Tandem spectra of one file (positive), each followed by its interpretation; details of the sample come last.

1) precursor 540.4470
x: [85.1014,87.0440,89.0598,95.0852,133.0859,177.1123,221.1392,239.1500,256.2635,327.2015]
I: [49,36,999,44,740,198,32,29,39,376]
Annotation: [M+NH4]+ of C28H58O8; a weak lead is CCCCCCCCCCCCCCOCCOCCOCCOCCOCCOCCOCCO or something close to it. Retention 11.3 min.
Assigned peaks: 85.1014 C6H13+ | 95.0852 C7H11+ | 327.2015 C14H31O8+
Ranked candidates for C28H58O8 [M+NH4]+: CCCCCCCCCCCCCCOCCOCCOCCOCCOCCOCCOCCO (0.60) | other (0.40)

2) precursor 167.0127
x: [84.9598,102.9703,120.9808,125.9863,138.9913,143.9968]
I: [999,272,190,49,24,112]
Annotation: Reads as inorganic or metal-containing ion. Retention 9.7 min.

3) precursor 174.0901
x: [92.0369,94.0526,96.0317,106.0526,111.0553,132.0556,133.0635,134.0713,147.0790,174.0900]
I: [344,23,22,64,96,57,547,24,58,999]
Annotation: Neutral losses: HCN to 147.0790. By mass alone: 132.0556 C7H6N3+. Retention 11.5 min.

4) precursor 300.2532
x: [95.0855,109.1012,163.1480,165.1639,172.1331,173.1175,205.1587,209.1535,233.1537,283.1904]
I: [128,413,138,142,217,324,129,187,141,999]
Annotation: Tentative composition C17H34NO3+. Retention 10.2 min.
Assigned peaks: 95.0855 C7H11+ | 109.1012 C8H13+ | 163.1480 C12H19+ | 165.1639 C12H21+ | 172.1331 C9H18NO2+ | 173.1175 C9H17O3+ | 205.1587 C14H21O+ (C3H13NO2 lost)

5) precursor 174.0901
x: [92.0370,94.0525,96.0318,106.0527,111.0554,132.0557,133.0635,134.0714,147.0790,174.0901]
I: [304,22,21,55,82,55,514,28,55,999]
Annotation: Neutral losses: HCN to 147.0790. By mass alone: 134.0714 C7H8N3+, 132.0557 C7H6N3+. Retention 11.7 min.

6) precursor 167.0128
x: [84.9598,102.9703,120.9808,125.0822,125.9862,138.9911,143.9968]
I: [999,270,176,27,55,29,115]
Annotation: Reads as inorganic or metal-containing ion. Retention 10.0 min.

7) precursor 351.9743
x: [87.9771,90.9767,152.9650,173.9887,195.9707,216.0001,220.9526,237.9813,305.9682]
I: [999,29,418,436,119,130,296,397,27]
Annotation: Reads as inorganic or metal-containing ion. Retention 12.0 min.

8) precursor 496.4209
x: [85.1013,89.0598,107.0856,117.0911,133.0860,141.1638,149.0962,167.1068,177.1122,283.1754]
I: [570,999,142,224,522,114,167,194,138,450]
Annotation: [M+NH4]+ of C26H54O7; a weak lead is 3,6,9,12,15,18-Hexaoxadotriacontan-1-ol, CCCCCCCCCCCCCCOCCOCCOCCOCCOCCOCCO or something close to it. Retention 11.3 min.
Assigned peaks: 85.1013 C6H13+ | 107.0856 C8H11+ | 117.0911 C6H13O2+ | 141.1638 C10H21+ | 149.0962 C10H13O+ | 167.1068 C10H15O2+ | 283.1754 C12H27O7+
Ranked candidates for C26H54O7 [M+NH4]+: 3,6,9,12,15,18-Hexaoxadotriacontan-1-ol, CCCCCCCCCCCCCCOCCOCCOCCOCCOCCOCCO (0.55) | other (0.45)

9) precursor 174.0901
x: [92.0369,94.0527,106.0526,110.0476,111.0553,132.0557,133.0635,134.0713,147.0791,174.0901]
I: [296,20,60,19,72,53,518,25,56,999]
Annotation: Neutral losses: HCN to 147.0791. By mass alone: 132.0557 C7H6N3+. Retention 11.8 min.

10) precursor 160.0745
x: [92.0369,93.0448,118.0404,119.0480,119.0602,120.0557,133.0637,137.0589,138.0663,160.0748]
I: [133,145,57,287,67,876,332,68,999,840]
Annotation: Neutral losses: HCN to 133.0637. By mass alone: 120.0557 C6H6N3+, 119.0602 C7H7N2+, 118.0404 C6H4N3+, 93.0448 C5H5N2+. Retention 11.8 min.

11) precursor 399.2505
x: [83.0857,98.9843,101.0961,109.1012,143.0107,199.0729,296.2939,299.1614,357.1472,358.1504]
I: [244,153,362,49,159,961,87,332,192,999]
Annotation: Likely Tri(butoxyethyl)phosphate, CCCCOCCOP(=O)(OCCOCCCC)OCCOCCCC (C18H39O7P, [M+H]+). Retention 10.5 min.
Assigned peaks: 83.0857 C6H11+ | 98.9843 H4O4P+ | 101.0961 C6H13O+ from *CCOCCCC | 109.1012 C8H13+ | 143.0107 C2H8O5P+ | 199.0729 C6H16O5P+ | 299.1614 C12H28O6P+ from *OP(=O)(OCCOCCCC)OCCOCCCC
Ranked candidates for C18H39O7P [M+H]+: Tri(butoxyethyl)phosphate, CCCCOCCOP(=O)(OCCOCCCC)OCCOCCCC (0.89) | other (0.11)

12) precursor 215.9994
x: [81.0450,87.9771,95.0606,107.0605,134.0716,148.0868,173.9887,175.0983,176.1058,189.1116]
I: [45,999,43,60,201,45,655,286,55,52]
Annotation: Neutral losses: C2H2O to 173.9887. Retention 11.8 min.

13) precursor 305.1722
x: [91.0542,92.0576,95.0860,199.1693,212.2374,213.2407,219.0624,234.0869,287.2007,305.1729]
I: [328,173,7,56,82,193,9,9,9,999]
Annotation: The ion is C16H26NaO4+. This ion alone may not settle the call. Retention 10.1 min.

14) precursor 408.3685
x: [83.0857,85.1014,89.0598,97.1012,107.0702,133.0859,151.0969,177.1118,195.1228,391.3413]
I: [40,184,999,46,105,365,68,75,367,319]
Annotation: [M+NH4]+ of C22H46O5; a weak lead is 2-[2-[2-(2-tetradecoxyethoxy)ethoxy]ethoxy]ethanol, CCCCCCCCCCCCCCOCCOCCOCCOCCO or something close to it. Retention 11.4 min.
Assigned peaks: 85.1014 C6H13+ | 97.1012 C7H13+ | 107.0702 C4H11O3+ | 151.0969 C6H15O4+ | 195.1228 C8H19O5+ | 391.3413 C22H47O5+ (NH3 lost)
Ranked candidates for C22H46O5 [M+NH4]+: 2-[2-[2-(2-tetradecoxyethoxy)ethoxy]ethoxy]ethanol, CCCCCCCCCCCCCCOCCOCCOCCOCCO (0.69) | other (0.31)

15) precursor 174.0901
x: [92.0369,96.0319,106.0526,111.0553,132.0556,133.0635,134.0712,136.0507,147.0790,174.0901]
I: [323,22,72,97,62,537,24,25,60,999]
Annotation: Neutral losses: HCN to 147.0790. By mass alone: 132.0556 C7H6N3+. Retention 11.1 min.

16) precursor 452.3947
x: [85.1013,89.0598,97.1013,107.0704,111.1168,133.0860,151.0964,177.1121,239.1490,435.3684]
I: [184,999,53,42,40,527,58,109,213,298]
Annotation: [M+NH4]+ of C24H50O6; probably CCCCCCCCCCCCCCOCCOCCOCCOCCOCCO or a near isomer. Likely class: Organooxygen compounds. Retention 11.4 min.
Assigned peaks: 85.1013 C6H13+ | 97.1013 C7H13+ | 107.0704 C4H11O3+ | 111.1168 C8H15+ | 151.0964 C6H15O4+ | 239.1490 C10H23O6+ | 435.3684 C24H51O6+ (NH3 lost)
Ranked candidates for C24H50O6 [M+NH4]+: CCCCCCCCCCCCCCOCCOCCOCCOCCOCCO (0.73) | other (0.27)

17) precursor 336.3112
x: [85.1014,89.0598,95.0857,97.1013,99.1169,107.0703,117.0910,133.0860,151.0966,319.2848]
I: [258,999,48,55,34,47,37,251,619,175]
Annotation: [M+NH4]+ of C18H38O4; probably Triethylene Glycol Monododecyl Ether, CCCCCCCCCCCCOCCOCCOCCO or a near isomer. Likely class: Organooxygen compounds. Retention 11.0 min.
Assigned peaks: 85.1014 C6H13+ | 95.0857 C7H11+ | 97.1013 C7H13+ | 107.0703 C4H11O3+ | 151.0966 C6H15O4+ | 319.2848 C18H39O4+ (NH3 lost)
Ranked candidates for C18H38O4 [M+NH4]+: Triethylene Glycol Monododecyl Ether, CCCCCCCCCCCCOCCOCCOCCO (0.72) | 2-[2-[2-(10-methylundecoxy)ethoxy]ethoxy]ethanol, CC(C)CCCCCCCCCOCCOCCOCCO (0.06) | 2-[2-[2-(3-methylundecoxy)ethoxy]ethoxy]ethanol, CCCCCCCCC(C)CCOCCOCCOCCO (0.05) | 2-[2-[2-(9-methylundecoxy)ethoxy]ethoxy]ethanol, CCC(C)CCCCCCCCOCCOCCOCCO (0.04) | 2-[2-[2-(5-methylundecoxy)ethoxy]ethoxy]ethanol, CCCCCCC(C)CCCCOCCOCCOCCO (0.03) | other (0.10)

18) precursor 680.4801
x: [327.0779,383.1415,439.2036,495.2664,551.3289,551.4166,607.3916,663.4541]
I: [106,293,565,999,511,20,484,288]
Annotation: Likely Tris(2,4-di-tert-butylphenyl)phosphate, CC(C)(C)c1ccc(OP(=O)(Oc2ccc(C(C)(C)C)cc2C(C)(C)C)Oc2ccc(C(C)(C)C)cc2C(C)(C)C)c(C(C)(C)C)c1 (C42H63O4P, [M+NH4]+). Retention 11.6 min.
Assigned peaks: 327.0779 C18H16O4P+ | 383.1415 C22H24O4P+ | 439.2036 C26H32O4P+ | 495.2664 C30H40O4P+ | 551.3289 C34H48O4P+ | 607.3916 C38H56O4P+ (C4H11N lost) | 663.4541 C42H64O4P+ (NH3 lost)
Ranked candidates for C42H63O4P [M+NH4]+: Tris(2,4-di-tert-butylphenyl)phosphate, CC(C)(C)c1ccc(OP(=O)(Oc2ccc(C(C)(C)C)cc2C(C)(C)C)Oc2ccc(C(C)(C)C)cc2C(C)(C)C)c(C(C)(C)C)c1 (0.84) | other (0.16)

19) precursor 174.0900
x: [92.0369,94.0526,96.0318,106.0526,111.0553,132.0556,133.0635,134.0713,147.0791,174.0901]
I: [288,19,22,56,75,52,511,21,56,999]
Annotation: Neutral losses: HCN to 147.0791. By mass alone: 132.0556 C7H6N3+. Retention 11.9 min.

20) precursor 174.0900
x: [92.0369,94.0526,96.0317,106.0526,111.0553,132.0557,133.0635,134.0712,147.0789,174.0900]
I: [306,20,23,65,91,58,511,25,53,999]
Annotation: Neutral losses: HCN to 147.0789. By mass alone: 132.0557 C7H6N3+. Retention 11.2 min.

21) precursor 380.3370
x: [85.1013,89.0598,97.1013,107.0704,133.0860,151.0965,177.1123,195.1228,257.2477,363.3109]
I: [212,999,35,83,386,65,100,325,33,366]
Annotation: [M+NH4]+ of C20H42O5; probably 3,6,9,12-Tetraoxatetracosan-1-ol, CCCCCCCCCCCCOCCOCCOCCOCCO or a near isomer. Retention 11.0 min.
Assigned peaks: 85.1013 C6H13+ | 107.0704 C4H11O3+ | 151.0965 C6H15O4+ | 195.1228 C8H19O5+ | 363.3109 C20H43O5+ (NH3 lost)
Ranked candidates for C20H42O5 [M+NH4]+: 3,6,9,12-Tetraoxatetracosan-1-ol, CCCCCCCCCCCCOCCOCCOCCOCCO (0.83) | 2-[2-[2-[2-(3-methylundecoxy)ethoxy]ethoxy]ethoxy]ethanol, CCCCCCCCC(C)CCOCCOCCOCCOCCO (0.06) | other (0.11)

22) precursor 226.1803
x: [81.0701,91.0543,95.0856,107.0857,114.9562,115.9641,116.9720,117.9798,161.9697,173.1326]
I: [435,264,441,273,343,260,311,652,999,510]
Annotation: Tentative composition C13H24NO2+. This scan alone may not settle the call. Some main peaks are unassigned, so the spectrum may be mixed. Retention 11.5 min.

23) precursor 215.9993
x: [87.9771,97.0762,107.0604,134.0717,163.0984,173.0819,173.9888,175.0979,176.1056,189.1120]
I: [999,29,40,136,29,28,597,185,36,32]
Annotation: Neutral losses: C2H2O to 173.9888. Retention 11.9 min.

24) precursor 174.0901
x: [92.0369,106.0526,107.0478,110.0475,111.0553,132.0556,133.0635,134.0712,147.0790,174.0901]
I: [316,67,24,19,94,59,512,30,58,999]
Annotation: Neutral losses: HCN to 147.0790. By mass alone: 134.0712 C7H8N3+, 132.0556 C7H6N3+. Retention 11.3 min.

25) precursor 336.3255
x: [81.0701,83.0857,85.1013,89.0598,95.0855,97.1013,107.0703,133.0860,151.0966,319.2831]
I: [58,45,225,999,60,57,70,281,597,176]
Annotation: The ion is C22H42NO+. This scan alone may not settle the call. Some main peaks are unassigned, so the spectrum may be mixed. Retention 11.0 min.

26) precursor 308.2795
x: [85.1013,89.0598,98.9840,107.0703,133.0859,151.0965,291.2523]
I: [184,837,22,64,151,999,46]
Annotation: [M+NH4]+ of C16H34O4; a weak lead is 2-[2-(2-decoxyethoxy)ethoxy]ethanol, CCCCCCCCCCOCCOCCOCCO or something close to it. Likely class: Organooxygen compounds. Retention 10.3 min.
Assigned peaks: 85.1013 C6H13+ | 107.0703 C4H11O3+ | 151.0965 C6H15O4+ | 291.2523 C16H35O4+ (NH3 lost)
Ranked candidates for C16H34O4 [M+NH4]+: 2-[2-(2-decoxyethoxy)ethoxy]ethanol, CCCCCCCCCCOCCOCCOCCO (0.56) | 2-[2-[2-(8-methylnonoxy)ethoxy]ethoxy]ethanol, CC(C)CCCCCCCOCCOCCOCCO (0.11) | other (0.33)

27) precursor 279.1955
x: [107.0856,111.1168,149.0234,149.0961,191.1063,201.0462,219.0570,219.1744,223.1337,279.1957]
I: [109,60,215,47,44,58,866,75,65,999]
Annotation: Tentative composition C17H27O3+. Retention 10.2 min.

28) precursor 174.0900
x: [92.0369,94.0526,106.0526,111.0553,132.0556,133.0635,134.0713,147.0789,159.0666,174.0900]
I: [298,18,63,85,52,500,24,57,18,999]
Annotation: Neutral losses: HCN to 147.0789. By mass alone: 132.0556 C7H6N3+. Retention 11.4 min.

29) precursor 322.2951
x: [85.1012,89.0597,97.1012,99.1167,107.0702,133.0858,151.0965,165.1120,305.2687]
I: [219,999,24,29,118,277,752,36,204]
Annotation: [M+NH4]+ of C17H36O4; a weak lead is 2-[2-(2-undecoxyethoxy)ethoxy]ethanol, CCCCCCCCCCCOCCOCCOCCO or something close to it. Retention 10.7 min.
Assigned peaks: 85.1012 C6H13+ | 107.0702 C4H11O3+ | 151.0965 C6H15O4+ | 305.2687 C17H37O4+ (NH3 lost)
Ranked candidates for C17H36O4 [M+NH4]+: 2-[2-(2-undecoxyethoxy)ethoxy]ethanol, CCCCCCCCCCCOCCOCCOCCO (0.69) | 2-[2-[2-(9-methyldecoxy)ethoxy]ethoxy]ethanol, CC(C)CCCCCCCCOCCOCCOCCO (0.07) | other (0.24)

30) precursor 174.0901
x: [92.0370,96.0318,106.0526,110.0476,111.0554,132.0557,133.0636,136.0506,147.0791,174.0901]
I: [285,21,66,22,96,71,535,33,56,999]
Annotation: Neutral losses: HCN to 147.0791. By mass alone: 132.0557 C7H6N3+. Retention 11.0 min.

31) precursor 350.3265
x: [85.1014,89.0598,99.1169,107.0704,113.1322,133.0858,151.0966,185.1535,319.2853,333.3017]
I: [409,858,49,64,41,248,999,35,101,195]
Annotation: [M+NH4]+ of C19H40O4; a weak lead is 2-[2-(2-tridecoxyethoxy)ethoxy]ethanol, CCCCCCCCCCCCCOCCOCCOCCO or something close to it. Likely class: Organooxygen compounds. Retention 10.9 min.
Assigned peaks: 85.1014 C6H13+ | 99.1169 C7H15+ | 107.0704 C4H11O3+ | 113.1322 C8H17+ | 151.0966 C6H15O4+ | 319.2853 C18H39O4+ (CH5N lost)
Ranked candidates for C19H40O4 [M+NH4]+: 2-[2-(2-tridecoxyethoxy)ethoxy]ethanol, CCCCCCCCCCCCCOCCOCCOCCO (0.57) | other (0.43)

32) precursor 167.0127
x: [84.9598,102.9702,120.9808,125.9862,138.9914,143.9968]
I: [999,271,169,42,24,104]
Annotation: Reads as inorganic or metal-containing ion. Retention 9.6 min.

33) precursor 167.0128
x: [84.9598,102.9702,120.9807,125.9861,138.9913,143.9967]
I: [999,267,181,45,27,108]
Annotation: Reads as inorganic or metal-containing ion. Retention 9.7 min.

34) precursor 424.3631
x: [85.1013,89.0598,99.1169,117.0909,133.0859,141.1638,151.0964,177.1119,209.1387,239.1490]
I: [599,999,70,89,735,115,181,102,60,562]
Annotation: [M+NH4]+ of C22H46O6; probably Laureth-5, CCCCCCCCCCCCOCCOCCOCCOCCOCCO or a near isomer. Retention 10.8 min.
Assigned peaks: 85.1013 C6H13+ | 99.1169 C7H15+ | 117.0909 C6H13O2+ | 141.1638 C10H21+ | 151.0964 C6H15O4+ | 209.1387 C9H21O5+ | 239.1490 C10H23O6+
Ranked candidates for C22H46O6 [M+NH4]+: Laureth-5, CCCCCCCCCCCCOCCOCCOCCOCCOCCO (0.80) | other (0.20)

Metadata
Source given for the study: environmental samples
Mass spectrometer: Q Exactive
This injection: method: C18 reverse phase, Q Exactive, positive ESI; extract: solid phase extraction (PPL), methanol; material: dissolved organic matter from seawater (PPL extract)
Data set: Lab ETNP 2017 and 2018
Tags: DOM, marine metabolomes
